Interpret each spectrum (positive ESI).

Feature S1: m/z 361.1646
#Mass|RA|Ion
95.0855|28.9|C7H11+
107.0853|29.9|C8H11+
109.0648|27.1|C7H9O+
119.0855|29.0|C9H11+
121.1011|26.4|
133.1011|26.3|
135.0803|29.1|
159.1165|22.1|C12H15+
171.1170|23.8|C13H15+
255.1386|21.9|C17H19O2+
269.1538|26.5|C18H21O2+ (C2H4O4 lost)
283.1330|22.8|C18H19O3+ (C2H6O3 lost)
297.1485|37.1|C19H21O3+ (CH2O2 + H2O lost)
297.1849|33.0|
301.1432|24.8|C18H21O4+ (C2H4O2 lost)
315.1584|36.5|C19H23O4+ (CH2O2 lost)
315.1960|32.1|
325.1474|25.4|
325.1773|23.4|
343.1534|56.5|C20H23O5+ (H2O lost)
343.1909|51.3|
361.1625|100.0|precursor
Annotation: The ion is C20H25O6+. A better scan would help confirm this. RT 469 s.

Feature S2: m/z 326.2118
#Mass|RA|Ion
85.0285|14.9|C4H5O2+
91.0542|40.5|C7H7+ benzyl/tropylium
95.0857|10.0|C7H11+
99.0441|10.2|C5H7O2+
105.0699|15.2|C8H9+
109.0648|11.8|C7H9O+
143.0855|100.0|C11H11+
181.1011|10.1|C14H13+
231.1016|13.9|
245.1544|13.7|C16H21O2+ (C5H7N lost)
252.1746|41.5|C18H22N+ (piece *C(Cc1ccccc1)(c1ccccc1)C(C)CNC)
263.1296|10.4|
263.1633|12.0|
273.1484|14.4|
291.1228|17.5|
291.1589|30.9|
291.1953|14.4|
308.1290|10.4|
308.1642|16.1|
309.1330|17.9|
309.1691|18.5|
326.2113|35.7|precursor
Annotation: Likely Norpropoxyphene, CCC(=O)OC(Cc1ccccc1)(c1ccccc1)C(C)CNC (C21H27NO2, [M+H]+). RT 443 s.
Chance of each structure for C21H27NO2 [M+H]+: Norpropoxyphene, CCC(=O)OC(Cc1ccccc1)(c1ccccc1)C(C)CNC: 81%; [3-(dimethylamino)-2-methyl-1,1-diphenylpropyl] propanoate, CCC(=O)OC(c1ccccc1)(c1ccccc1)C(C)CN(C)C: 5%; none of these: 14%

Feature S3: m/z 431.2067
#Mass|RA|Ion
95.0855|31.5|C7H11+
105.0699|23.1|C8H9+
107.0856|36.5|C8H11+
119.0855|31.3|C9H11+
121.1012|24.2|
123.0805|26.2|
133.1013|27.3|
135.0803|27.5|
145.1011|25.2|C11H13+
149.0962|23.4|C10H13O+
159.1170|27.7|C12H15+
161.0960|23.0|C11H13O+
173.0961|26.3|C12H13O+
175.1118|22.3|C12H15O+
349.1798|22.2|C23H25O3+ (CH6O4 lost)
353.1750|23.3|C22H25O4+ (C2H6O3 lost)
367.1902|33.1|C23H27O4+ (CH2O2 + H2O lost)
385.2030|26.8|
395.1818|33.7|
413.1942|54.1|
413.2355|26.1|
431.2070|100.0|precursor
Annotation: Ion C24H31O7+, likely [M+H]+ of C24H30O7; structure open. RT 452 s.

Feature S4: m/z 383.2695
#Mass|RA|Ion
95.0492|25.3|C6H7O+
95.0856|15.1|C7H11+
107.0855|14.7|C8H11+
109.1013|11.9|C8H13+
111.0442|17.7|C6H7O2+
119.0492|25.4|C8H7O+
119.0853|12.8|C9H11+
121.1013|10.2|
123.0805|13.8|
125.0960|17.7|C8H13O+
135.0803|11.7|
137.0961|10.2|C9H13O+
153.0910|12.8|C9H13O2+
159.1173|9.4|C12H15+
179.1066|35.0|C11H15O2+
181.0858|18.5|
191.1425|11.3|C13H19O+
192.1382|100.0|C12H18NO+
199.0963|73.3|
203.1061|9.4|C13H15O2+
348.1872|10.7|
365.1395|11.4|
Annotation: The ion is C24H35N2O2+. A better scan would help confirm this. RT 472 s.

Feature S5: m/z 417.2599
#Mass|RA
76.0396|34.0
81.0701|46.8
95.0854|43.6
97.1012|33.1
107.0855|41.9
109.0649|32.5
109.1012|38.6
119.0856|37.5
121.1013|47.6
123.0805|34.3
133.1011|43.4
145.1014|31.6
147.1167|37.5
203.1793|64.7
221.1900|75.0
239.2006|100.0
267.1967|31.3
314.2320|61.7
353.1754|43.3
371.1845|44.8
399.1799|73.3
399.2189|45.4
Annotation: Fragments with one fitting formula: 147.1167 C11H15+, 145.1014 C11H13+, 119.0856 C9H11+, 109.1012 C8H13+, 109.0649 C7H9O+, 107.0855 C8H11+, 97.1012 C7H13+, 95.0854 C7H11+, 81.0701 C6H9+, 76.0396 C2H6NO2+. RT 446 s.

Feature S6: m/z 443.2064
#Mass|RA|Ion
95.0856|31.1|C7H11+
107.0857|29.8|C8H11+
109.0649|25.0|C7H9O+
119.0855|29.7|C9H11+
121.1013|29.1|
123.0803|24.2|
133.1009|22.2|
135.0803|24.7|
145.1010|26.4|C11H13+
157.1013|24.9|C12H13+
159.0801|21.6|C11H11O+
159.1165|28.2|C12H15+
161.0965|26.7|C11H13O+
173.0960|24.6|C12H13O+
175.1120|22.3|C12H15O+
189.1279|20.8|C13H17O+
375.1935|21.5|
379.1932|30.5|
397.2030|38.1|
407.1842|28.5|C25H27O5+ (2 H2O lost)
425.1957|46.1|C25H29O6+ (H2O lost)
443.2056|100.0|precursor
Annotation: Ion C25H31O7+, likely [M+H]+ of C25H30O7; structure open. RT 440 s.

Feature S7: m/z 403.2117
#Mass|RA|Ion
95.0855|25.9|C7H11+
105.0698|19.7|C8H9+
107.0855|31.5|C8H11+
109.0650|20.9|C7H9O+
119.0855|26.7|C9H11+
123.0802|20.8|
133.1013|23.1|
135.0802|20.3|
145.1011|27.3|C11H13+
161.0963|22.0|C11H13O+
173.0959|22.6|C12H13O+
297.1850|22.2|C20H25O2+
311.1642|19.4|C20H23O3+ (C3H8O3 lost)
325.1798|19.7|C21H25O3+ (C2H6O3 lost)
339.1581|23.2|C21H23O4+ (C2H8O2 lost)
339.1962|29.1|C22H27O3+ (CH2O2 + H2O lost)
357.1684|24.7|
357.2070|27.4|C22H29O4+ (CH2O2 lost)
367.1909|30.0|C23H27O4+ (2 H2O lost)
385.1561|26.9|
385.2037|64.9|
403.2126|100.0|precursor
Annotation: Ion C23H31O6+, likely [M+H]+ of C23H30O6; structure open. RT 469 s.

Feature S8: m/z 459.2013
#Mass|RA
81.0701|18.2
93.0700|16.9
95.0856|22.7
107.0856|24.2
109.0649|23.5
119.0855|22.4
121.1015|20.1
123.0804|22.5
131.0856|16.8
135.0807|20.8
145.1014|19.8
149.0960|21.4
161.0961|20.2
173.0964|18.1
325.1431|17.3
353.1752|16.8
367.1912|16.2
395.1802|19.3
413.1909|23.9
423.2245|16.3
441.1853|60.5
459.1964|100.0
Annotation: Neutral losses: HCl to 423.2245. Fragments with one fitting formula: 149.0960 C10H13O+, 145.1014 C11H13+, 131.0856 C10H11+, 119.0855 C9H11+, 109.0649 C7H9O+, 107.0856 C8H11+, 95.0856 C7H11+, 93.0700 C7H9+, 81.0701 C6H9+. RT 449 s.

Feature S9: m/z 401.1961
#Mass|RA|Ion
95.0855|5.1|C7H11+
107.0856|7.2|C8H11+
119.0856|5.3|C9H11+
121.1011|4.7|
123.0806|4.7|
133.1013|5.7|
161.0962|6.2|C11H13O+
163.1118|4.6|C11H15O+
189.0910|17.0|C12H13O2+
203.1065|5.4|C13H15O2+
219.1019|5.6|C13H15O3+
243.1383|4.5|C16H19O2+
327.1607|6.2|
337.1811|6.2|
341.1758|5.4|C21H25O4+ (C2H4O2 lost)
345.1701|6.8|C20H25O5+ (C3H4O lost)
355.1919|5.8|
359.1860|9.0|C21H27O5+ (C2H2O lost)
365.1760|4.9|C23H25O4+ (2 H2O lost)
383.1480|6.0|
383.1872|19.2|
401.1973|100.0|precursor
Annotation: The ion is C23H29O6+. RT 449 s.
Chance of each structure for C23H28O6 [M+H]+: CC12CCC(=O)C=C1CC(C(=O)O)C1C3CCC4(CCC(=O)O4)C3(C)CC3OC312: 18%; CC12CC3OC34C(C3CC5(CC(=O)CCC54C)OC3=O)C1CCC21CCC(=O)O1: 6%; none of these: 76%

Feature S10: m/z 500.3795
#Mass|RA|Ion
95.0491|3.9|
95.0856|4.7|C7H11+
97.0648|5.1|C6H9O+
99.0806|7.0|C6H11O+
107.0856|4.8|C8H11+
109.0649|3.8|
109.1014|4.6|C8H13+
115.0754|15.5|C6H11O2+
117.0910|100.0|C6H13O2+
119.0491|3.8|
119.0856|6.1|C9H11+
123.0804|4.5|
133.1007|4.8|
145.1013|3.9|
149.0960|4.5|C10H13O+
159.1170|5.0|C12H15+
175.1330|45.4|C9H19O3+
192.1384|10.2|C12H18NO+
233.1748|15.9|C12H25O4+
291.2158|4.4|
465.2325|4.9|
483.3466|6.2|
Annotation: Likely PPG (8), CC(O)COC(C)COC(C)COC(C)COC(C)COC(C)COC(C)COC(C)CO (C24H50O9, [M+NH4]+). RT 470 s.
Chance of each structure for C24H50O9 [M+NH4]+: PPG (8), CC(O)COC(C)COC(C)COC(C)COC(C)COC(C)COC(C)COC(C)CO: 73%; OCCCOCCCOCCCOCCCOCCCOCCCOCCCOCCCO: 5%; CC(O)COC(C)COC(C)COC(C)COCC(C)OCC(C)OCC(C)OCC(C)O: 4%; none of these: 18%

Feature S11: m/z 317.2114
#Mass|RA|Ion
81.0701|49.7|C6H9+
93.0699|42.2|C7H9+
95.0856|48.7|C7H11+
107.0856|46.7|C8H11+
109.1012|43.5|C8H13+
119.0857|49.6|C9H11+
121.1012|39.1|
133.1010|50.6|
145.1013|39.2|C11H13+
157.1014|39.0|C12H13+
159.1171|39.3|C12H15+
189.1273|39.1|C13H17O+
197.1326|41.6|C15H17+
253.0731|100.0|
253.1589|36.7|C18H21O+ (C2H8O2 lost)
257.1540|37.3|C17H21O2+ (C3H8O lost)
271.1335|36.9|
271.1692|64.9|C18H23O2+ (C2H6O lost)
299.1283|61.4|
299.1644|83.8|
299.2009|68.8|C20H27O2+ (H2O lost)
317.2127|68.5|precursor
Annotation: Ion C20H29O3+, likely [M+H]+ of C20H28O3; structure open. RT 468 s.

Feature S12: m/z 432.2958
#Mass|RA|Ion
97.0648|2.7|
109.1012|3.0|
119.0855|2.9|
123.0804|100.0|
125.0961|4.9|C8H13O+
137.0961|15.4|C9H13O+
151.0754|13.7|C9H11O2+
153.0910|6.6|C9H13O2+
159.1169|3.3|
165.0910|3.6|
171.1019|4.0|C9H15O3+
175.1118|4.8|C12H15O+
177.1274|6.2|C12H17O+
183.1019|2.8|
187.1481|3.8|
193.1223|29.0|C12H17O2+
243.1745|2.7|
271.1692|5.1|
289.1799|42.2|
307.1905|36.8|
339.2168|12.1|C19H31O5+ (C3H11NO2 lost)
365.2323|15.0|C21H33O5+ (CH9NO2 lost)
Annotation: Ion C22H42NO7+, likely [M+NH4]+ of C22H38O7; structure open. RT 445 s.
Chance of each structure for C22H38O7 [M+NH4]+: CCC1OC(=O)C(C)C(=O)C(C)CC(C)(OC)CC(C)C(=O)C(C)C(O)C1(C)O: 11%; COC1C(C)CC2(CO2)C(=O)C(C)C(O)C(C)C(C)OC(=O)C(C)C(OC)C1C: 5%; CCC1OC(=O)C(C)C(O)C(C)C2OC3(OC1(C)C(O)C3C)C(C)CC2(C)OC: 4%; none of these: 80%

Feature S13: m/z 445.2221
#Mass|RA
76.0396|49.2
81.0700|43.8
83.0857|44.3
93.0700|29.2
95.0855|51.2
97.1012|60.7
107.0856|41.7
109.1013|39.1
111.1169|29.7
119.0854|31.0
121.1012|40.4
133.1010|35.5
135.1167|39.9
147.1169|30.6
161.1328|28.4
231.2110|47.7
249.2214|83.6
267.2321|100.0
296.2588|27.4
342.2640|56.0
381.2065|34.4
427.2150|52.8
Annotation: Neutral losses: CH2O2 + H2O to 381.2065. Fragments with one fitting formula: 161.1328 C12H17+, 147.1169 C11H15+, 135.1167 C10H15+, 119.0854 C9H11+, 111.1169 C8H15+, 109.1013 C8H13+, 107.0856 C8H11+, 97.1012 C7H13+, 95.0855 C7H11+, 93.0700 C7H9+, 83.0857 C6H11+, 81.0700 C6H9+, 76.0396 C2H6NO2+. RT 466 s.

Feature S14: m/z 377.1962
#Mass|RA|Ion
107.0855|32.6|C8H11+
109.0647|23.2|C7H9O+
109.1012|22.2|C8H13+
119.0855|25.5|C9H11+
121.1011|23.4|
133.1013|23.3|
145.1009|26.3|C11H13+
149.0961|33.7|C10H13O+
165.0910|22.9|C10H13O2+
171.1168|22.3|C13H15+
205.1224|43.7|C13H17O2+
277.1433|83.6|C16H21O4+
313.1798|34.6|C20H25O3+ (CH2O2 + H2O lost)
317.1750|31.8|C19H25O4+ (C2H4O2 lost)
331.1903|24.4|C20H27O4+ (CH2O2 lost)
335.1856|67.7|C19H27O5+ (C2H2O lost)
341.1750|24.6|C21H25O4+ (2 H2O lost)
342.1735|27.6|
359.1480|24.1|
359.1861|45.7|C21H27O5+ (H2O lost)
360.1877|55.2|
377.1953|100.0|precursor
Annotation: Ion C21H29O6+, likely [M+H]+ of C21H28O6; structure open. RT 459 s.

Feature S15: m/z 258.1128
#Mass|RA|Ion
134.0598|3.3|C8H8NO+
139.0753|5.9|C8H11O2+
160.0757|3.0|C10H10NO+ (C5H6O2 lost)
162.0549|3.5|C9H8NO2+ (C6H8O lost)
174.0916|3.8|C11H12NO+ (C4H4O2 lost)
174.1277|6.7|C12H16N+ (C3O3 lost)
184.1118|5.4|C13H14N+ (C2H2O3 lost)
188.0707|3.4|C11H10NO2+ (C4H6O lost)
195.1378|10.2|
202.0865|3.7|C12H12NO2+ (C3H4O lost)
202.1225|13.8|C13H16NO+ (C2O2 lost)
212.1072|7.7|C14H14NO+ (CH2O2 lost)
213.1095|3.9|
223.1325|4.3|
229.0924|6.2|
230.1167|31.0|C14H16NO2+ (CO lost)
230.1368|7.2|
240.1006|3.9|
240.1395|3.7|
241.1432|7.2|
243.1084|8.9|
258.1113|100.0|precursor
Annotation: Best ion formula, uncertain: C15H16NO3+. RT 442 s.

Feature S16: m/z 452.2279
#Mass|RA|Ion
93.0698|20.8|C7H9+
95.0856|23.0|C7H11+
107.0855|22.1|C8H11+
119.0855|24.4|C9H11+
121.1010|27.2|
123.0805|29.0|
145.1008|21.2|C11H13+
151.0754|20.7|C9H11O2+
161.0960|25.9|C11H13O+
175.1119|23.8|C12H15O+
311.1643|21.5|C20H23O3+
343.1899|21.1|C21H27O4+
357.1695|25.8|C21H25O5+ (C2H9NO3 lost)
371.1828|40.1|
371.2276|24.2|
389.1967|49.9|C22H29O6+ (CH5NO2 lost)
399.1724|39.5|
399.2231|33.8|
403.1758|23.8|C22H27O7+ (CH7NO lost)
417.1869|100.0|
417.2314|29.6|
435.2017|59.0|C23H31O8+ (NH3 lost)
Annotation: Ion C23H34NO8+, likely [M+NH4]+ of C23H30O8; structure open. RT 465 s.

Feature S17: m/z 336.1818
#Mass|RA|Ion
138.0220|2.4|
156.0325|8.9|
180.0809|11.1|C13H10N+
190.0651|8.6|C14H8N+
195.0913|4.0|C13H11N2+
206.0839|6.9|
207.0918|100.0|C14H11N2+
235.0980|52.7|C14H11N4+ (piece *Cc1ccc(-c2ccccc2-c2nn[nH]n2)cc1)
252.1244|3.9|
273.1487|2.5|
301.1431|3.9|
301.1795|4.1|
318.1751|3.4|
319.1536|4.4|
319.1893|4.0|
336.1860|4.7|
Annotation: Likely N-[[4-[2-(2H-tetrazol-5-yl)phenyl]phenyl]methyl]pentanamide, CCCCC(=O)NCc1ccc(-c2ccccc2-c2nn[nH]n2)cc1 (C19H21N5O, [M+H]+). RT 458 s.
Chance of each structure for C19H21N5O [M+H]+: N-[[4-[2-(2H-tetrazol-5-yl)phenyl]phenyl]methyl]pentanamide, CCCCC(=O)NCc1ccc(-c2ccccc2-c2nn[nH]n2)cc1: 73%; none of these: 27%

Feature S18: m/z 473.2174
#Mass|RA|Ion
95.0856|23.2|C7H11+
107.0856|28.2|C8H11+
119.0857|29.3|C9H11+
121.1011|22.1|
123.0803|19.4|
135.0802|21.5|
149.0962|22.8|C10H13O+
159.1168|20.3|C12H15+
173.0964|22.1|C12H13O+
175.0755|18.7|C11H11O2+
187.1117|19.3|C13H15O+
223.1136|19.5|
253.1220|22.9|C17H17O2+
279.1383|38.7|C19H19O2+
325.1436|26.2|C20H21O4+
339.1594|20.9|C21H23O4+
349.1803|24.5|C23H25O3+
367.1907|28.2|C23H27O4+
395.1850|36.0|C24H27O5+ (C2H6O3 lost)
423.1796|36.3|C25H27O6+ (CH6O2 lost)
455.2024|51.3|
473.2144|100.0|precursor
Annotation: The ion is C26H33O8+. RT 448 s.

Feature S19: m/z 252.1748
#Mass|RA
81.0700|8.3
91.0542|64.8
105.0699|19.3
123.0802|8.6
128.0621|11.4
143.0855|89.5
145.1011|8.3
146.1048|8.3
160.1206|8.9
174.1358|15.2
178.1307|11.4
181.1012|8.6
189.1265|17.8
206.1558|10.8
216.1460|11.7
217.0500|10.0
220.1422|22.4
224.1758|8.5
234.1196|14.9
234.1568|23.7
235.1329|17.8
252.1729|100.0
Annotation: Formula candidates: C18H22N+, score 0.50. Fragments with one fitting formula: 145.1011 C11H13+, 143.0855 C11H11+, 105.0699 C8H9+, 91.0542 C7H7+, 81.0700 C6H9+. Often a marker: 91.0542 (benzyl or tropylium); isomers are possible. RT 444 s.

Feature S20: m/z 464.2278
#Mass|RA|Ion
95.0856|21.7|C7H11+
107.0856|21.3|C8H11+
119.0855|23.9|C9H11+
121.1012|21.9|
123.0802|19.9|
135.0805|20.4|
171.1168|21.0|C13H15+
295.1693|19.8|C20H23O2+
323.1634|20.1|C21H23O3+
337.1796|19.7|C22H25O3+
341.1747|19.8|C21H25O4+
355.1901|21.8|C22H27O4+
365.1743|28.9|C23H25O4+ (CH9NO4 lost)
383.1844|55.9|C23H27O5+ (CH7NO3 lost)
383.2239|21.5|
401.1955|74.5|C23H29O6+ (CH5NO2 lost)
411.1710|36.2|
411.2176|35.8|
429.1848|100.0|
429.2341|27.2|
447.1985|84.9|
464.2262|28.6|precursor
Annotation: Ion C24H34NO8+, likely [M+NH4]+ of C24H30O8; structure open. RT 461 s.

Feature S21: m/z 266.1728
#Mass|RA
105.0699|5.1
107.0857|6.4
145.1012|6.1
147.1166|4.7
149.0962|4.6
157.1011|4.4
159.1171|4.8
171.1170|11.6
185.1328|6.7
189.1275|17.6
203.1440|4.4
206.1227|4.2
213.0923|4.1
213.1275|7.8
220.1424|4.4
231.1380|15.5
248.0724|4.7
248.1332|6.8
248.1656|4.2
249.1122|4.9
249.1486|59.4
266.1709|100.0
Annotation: Unassigned. RT 444 s.

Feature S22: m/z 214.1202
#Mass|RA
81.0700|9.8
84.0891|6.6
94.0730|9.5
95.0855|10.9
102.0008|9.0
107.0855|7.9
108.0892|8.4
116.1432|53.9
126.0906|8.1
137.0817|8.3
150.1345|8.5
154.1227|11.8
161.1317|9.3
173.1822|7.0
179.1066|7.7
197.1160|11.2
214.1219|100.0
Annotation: The ion is C12H17NNaO+. Another ion of the same compound would help confirm this. RT 472 s.

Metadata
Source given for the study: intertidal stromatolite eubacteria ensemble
Acquired on: Q Exactive
Extract: methanol (100%)
Setting: stromatolite barrage pool
Site: S4
Method: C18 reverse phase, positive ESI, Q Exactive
Material: pool water (dissolved organic matter)
Data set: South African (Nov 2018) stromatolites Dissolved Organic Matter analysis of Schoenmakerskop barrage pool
